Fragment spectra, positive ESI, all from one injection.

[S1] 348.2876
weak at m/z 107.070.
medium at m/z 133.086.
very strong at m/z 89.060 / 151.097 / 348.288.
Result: Low-mass fragments fit 151.097 C6H15O4+, 133.086 C6H13O3+, 89.060 C4H9O2+. Possible markers: 89.060 (polyethylene glycol unit). Retention time: 370 s.

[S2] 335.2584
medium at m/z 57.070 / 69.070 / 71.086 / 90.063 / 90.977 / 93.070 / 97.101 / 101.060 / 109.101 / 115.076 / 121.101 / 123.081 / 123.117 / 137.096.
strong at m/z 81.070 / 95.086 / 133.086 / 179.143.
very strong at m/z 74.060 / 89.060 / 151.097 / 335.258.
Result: Ion C21H35O3+, likely [M+H]+ of C21H34O3; structure open. A better scan would help confirm this. (p = 0.70). Retention time: 370 s.
Peaks: 335.258: C21H35O3+ (precursor); 179.143: C12H19O+; 137.096: C9H13O+; 123.117: C9H15+; 123.081: C8H11O+; 121.101: C9H13+; 115.076: C6H11O2+; 109.101: C8H13+; 101.060: C5H9O2+; 97.101: C7H13+; 95.086: C7H11+; 93.070: C7H9+; 81.070: C6H9+; 71.086: C5H11+; 69.070: C5H9+; 57.070: C4H9+

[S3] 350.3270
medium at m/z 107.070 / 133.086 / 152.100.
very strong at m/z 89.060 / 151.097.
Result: Tentatively 2-[2-(2-tridecoxyethoxy)ethoxy]ethanol, CCCCCCCCCCCCCOCCOCCOCCO or a related isomer (C19H40O4, [M+NH4]+). Likely class: Organooxygen compounds. (p = 0.50). Retention time: 371 s.
Ranked candidates for C19H40O4 [M+NH4]+: 2-[2-(2-tridecoxyethoxy)ethoxy]ethanol, CCCCCCCCCCCCCOCCOCCOCCO, p=0.50; 2-[2-(2-tridecan-2-yloxyethoxy)ethoxy]ethanol, CCCCCCCCCCCC(C)OCCOCCOCCO, p=0.09; other, p=0.41
Peaks: 151.097: C6H15O4+; 107.070: C4H11O3+

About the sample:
Organism or sample type: Mus musculus
Instrument: Q Exactive
Method: C18 positive mode DDA Q Exactive
Material: feces
Study: Maternal Infant Mouse Antibiotics
